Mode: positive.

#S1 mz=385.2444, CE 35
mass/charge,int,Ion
62.014,5,
70.065,100,C4H8N+
72.080,10,C4H10N+
84.879,5,
112.075,14,C6H10NO+
133.960,5,
153.121,5,
169.133,56,C9H17N2O+
178.790,5,
197.128,20,C10H17N2O2+
199.244,6,
267.066,6,
324.324,25,
359.699,6,
361.812,5,
385.244,15,precursor
Call: Tentative composition C18H33N4O5+. It comes off at 7.4 min.

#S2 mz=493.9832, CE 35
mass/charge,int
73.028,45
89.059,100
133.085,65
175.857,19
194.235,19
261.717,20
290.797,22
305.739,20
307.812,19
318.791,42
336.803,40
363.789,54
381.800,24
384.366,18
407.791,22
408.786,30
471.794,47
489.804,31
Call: Not annotated. The spectrum may be mixed. It comes off at 7.5 min.

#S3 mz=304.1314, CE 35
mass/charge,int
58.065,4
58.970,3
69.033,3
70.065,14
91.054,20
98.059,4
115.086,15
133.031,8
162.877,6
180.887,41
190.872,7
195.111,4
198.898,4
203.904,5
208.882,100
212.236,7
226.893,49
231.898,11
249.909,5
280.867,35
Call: Not annotated. The spectrum may be mixed. It comes off at 7.5 min.

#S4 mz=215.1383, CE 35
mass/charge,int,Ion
70.065,100,C4H8N+
173.464,3,
215.138,8,precursor
Call: Likely formula C10H18N2O3 ([M+H]+, ion C10H19N2O3+). Likely class: Carboxylic acids and derivatives. A better scan would help confirm this. It comes off at 7.5 min.
Structure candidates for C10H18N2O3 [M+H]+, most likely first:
- H-Pro-Val-OH, CC(C)C(NC(=O)C1CCCN1)C(=O)O: 0.44
- something else: 0.56

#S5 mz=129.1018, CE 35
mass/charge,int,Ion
72.080,100,C4H10N+
100.075,4,
129.102,43,precursor
Call: Likely formula C6H12N2O ([M+H]+, ion C6H13N2O+). It comes off at 7.5 min.
Structure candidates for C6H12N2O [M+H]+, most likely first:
- 2-amino-1-pyrrolidin-1-ylethanone, NCC(=O)N1CCCC1: 0.32
- something else: 0.68

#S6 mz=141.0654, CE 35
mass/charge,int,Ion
52.944,4,
57.934,10,
58.942,5,
61.003,3,
68.049,7,C4H6N+
70.065,12,C4H8N+
72.061,4,
81.044,100,C4H5N2+
90.017,4,
95.060,31,C5H7N2+
98.961,4,
99.055,6,C4H7N2O+
100.007,4,
114.925,4,
116.971,19,
123.055,63,C6H7N2O+
129.851,5,
141.065,13,precursor
Call: [M+H]+ of C6H8N2O2; best candidate, uncertain: imidazole propionate, O=C(O)CCc1c[nH]cn1. It comes off at 7.5 min.
Structure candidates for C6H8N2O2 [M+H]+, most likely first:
- imidazole propionate, O=C(O)CCc1c[nH]cn1: 0.51
- 2-(1,2-dihydropyrazin-2-yl)acetic acid, O=C(O)CC1C=NC=CN1: 0.05
- something else: 0.44

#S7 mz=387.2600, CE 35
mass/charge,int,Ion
72.080,100,C4H10N+
133.930,12,
138.092,13,
143.117,15,C7H15N2O+
171.148,58,C9H19N2O+
189.123,21,C8H17N2O3+
199.144,36,C10H19N2O2+
213.126,13,C15H17O+
294.217,15,C16H28N3O2+
326.702,14,
378.788,15,
Call: Likely formula C18H34N4O5 ([M+H]+, ion C18H35N4O5+). Likely class: Polypeptides. It comes off at 7.5 min.

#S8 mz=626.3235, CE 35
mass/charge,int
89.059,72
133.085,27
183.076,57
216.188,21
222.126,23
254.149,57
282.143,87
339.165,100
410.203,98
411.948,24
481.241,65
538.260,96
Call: Unassigned. It comes off at 7.5 min.

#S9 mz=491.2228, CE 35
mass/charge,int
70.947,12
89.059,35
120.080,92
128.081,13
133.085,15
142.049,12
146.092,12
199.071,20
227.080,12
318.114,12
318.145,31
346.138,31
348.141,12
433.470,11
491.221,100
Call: Not annotated. It comes off at 7.5 min.

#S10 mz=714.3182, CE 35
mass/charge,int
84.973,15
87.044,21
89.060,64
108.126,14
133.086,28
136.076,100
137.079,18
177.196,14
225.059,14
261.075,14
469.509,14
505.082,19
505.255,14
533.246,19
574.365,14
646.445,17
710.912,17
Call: No annotation. It comes off at 7.5 min.

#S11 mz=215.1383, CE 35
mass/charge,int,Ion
70.065,100,C4H8N+
215.138,9,precursor
Call: Likely formula C10H18N2O3 ([M+H]+, ion C10H19N2O3+). It comes off at 7.5 min.
Structure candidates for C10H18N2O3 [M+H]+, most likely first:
- H-Pro-Val-OH, CC(C)C(NC(=O)C1CCCN1)C(=O)O: 0.16
- something else: 0.84

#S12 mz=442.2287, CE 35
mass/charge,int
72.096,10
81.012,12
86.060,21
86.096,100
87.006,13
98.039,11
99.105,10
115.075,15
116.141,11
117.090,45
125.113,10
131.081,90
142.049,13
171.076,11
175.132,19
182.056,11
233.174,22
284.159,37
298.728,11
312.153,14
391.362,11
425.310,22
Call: Unassigned. The spectrum may be mixed. It comes off at 7.6 min.

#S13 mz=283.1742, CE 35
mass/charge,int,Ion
70.065,100,C4H8N+
86.096,19,C5H12N+
95.037,4,
182.039,4,
183.148,44,C10H19N2O+
188.139,4,C8H18N3O2+
211.143,12,C11H19N2O2+
Call: Tentative composition C13H23N4O3+. It comes off at 7.6 min.

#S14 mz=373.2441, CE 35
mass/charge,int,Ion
86.096,100,C5H12N+
101.876,14,
102.936,12,
104.046,12,
114.979,12,
126.900,11,
158.965,12,
199.180,22,C11H23N2O+
203.100,12,
334.946,14,
Call: Likely formula C17H32N4O5 ([M+H]+, ion C17H33N4O5+). Likely class: Polypeptides. A better scan would help confirm this. It comes off at 7.6 min.

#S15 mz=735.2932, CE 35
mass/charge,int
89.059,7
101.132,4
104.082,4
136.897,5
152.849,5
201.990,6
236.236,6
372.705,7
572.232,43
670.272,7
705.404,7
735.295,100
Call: Not annotated. It comes off at 7.6 min.

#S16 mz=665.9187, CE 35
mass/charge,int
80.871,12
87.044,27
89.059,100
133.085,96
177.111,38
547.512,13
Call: Unassigned. The spectrum may be mixed. It comes off at 7.6 min.

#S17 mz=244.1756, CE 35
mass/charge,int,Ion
70.065,30,C4H8N+
72.080,42,C4H10N+
84.988,18,
86.060,23,C4H8NO+
98.060,20,C5H8NO+
100.076,20,C5H10NO+
103.086,23,C4H11N2O+
114.102,57,C5H12N3+
185.091,31,
185.128,56,C9H17N2O2+
198.979,20,
244.176,100,precursor
Call: Tentative composition C10H22N5O2+. It comes off at 7.6 min.

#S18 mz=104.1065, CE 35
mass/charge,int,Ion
58.065,21,C3H8N+
59.073,4,
60.080,57,C3H10N+
62.060,4,C2H8NO+
81.952,3,
104.106,100,precursor
Call: [M]+ of C5H14NO; best candidate, uncertain: Choline, C[N+](C)(C)CCO. It comes off at 7.6 min.
Structure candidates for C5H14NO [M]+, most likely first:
- Choline, C[N+](C)(C)CCO: 0.58
- something else: 0.42

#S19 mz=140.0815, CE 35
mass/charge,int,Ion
57.934,9,
68.049,9,C4H6N+
70.065,3,
83.060,9,C4H7N2+
95.060,100,C5H7N2+
112.086,42,C5H10N3+
116.971,11,
140.081,6,precursor
Call: Likely formula C6H9N3O ([M+H]+, ion C6H10N3O+). It comes off at 7.6 min.
Structure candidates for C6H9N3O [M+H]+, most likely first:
- N-[2-(1H-imidazol-5-yl)ethyl]formamide, O=CNCCc1cnc[nH]1: 0.35
- something else: 0.65

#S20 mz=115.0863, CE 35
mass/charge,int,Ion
70.065,100,C4H8N+
115.086,6,precursor
Call: Likely formula C5H10N2O ([M+H]+, ion C5H11N2O+). A better scan would help confirm this. It comes off at 7.6 min.
Structure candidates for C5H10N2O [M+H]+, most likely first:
- prolinamide, NC(=O)C1CCCN1: 0.10
- 3-aminopiperidin-2-one, NC1CCCNC1=O: 0.03
- something else: 0.87

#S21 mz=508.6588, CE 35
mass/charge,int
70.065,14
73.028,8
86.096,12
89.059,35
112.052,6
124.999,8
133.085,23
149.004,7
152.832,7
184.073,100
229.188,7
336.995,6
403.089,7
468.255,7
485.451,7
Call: No annotation. The spectrum may be mixed. It comes off at 7.6 min.

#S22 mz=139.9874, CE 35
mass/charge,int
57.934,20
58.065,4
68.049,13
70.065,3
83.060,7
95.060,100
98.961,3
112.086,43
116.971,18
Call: Likely inorganic or metal-containing ion. A better scan would help confirm this. The spectrum may be mixed. It comes off at 7.7 min.

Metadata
Species: Homo sapiens
Acquired on: Obitrap ID-X Tribrid
Study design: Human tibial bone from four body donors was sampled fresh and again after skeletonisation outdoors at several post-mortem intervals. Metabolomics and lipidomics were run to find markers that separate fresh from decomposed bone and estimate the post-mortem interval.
This injection: decomposition stage: Fresh; time: 2-10 days (fresh, pre-placement); clinical group: deceased body donor; material: tibial bone; method: HILIC, positive ESI, metabolomics
Study: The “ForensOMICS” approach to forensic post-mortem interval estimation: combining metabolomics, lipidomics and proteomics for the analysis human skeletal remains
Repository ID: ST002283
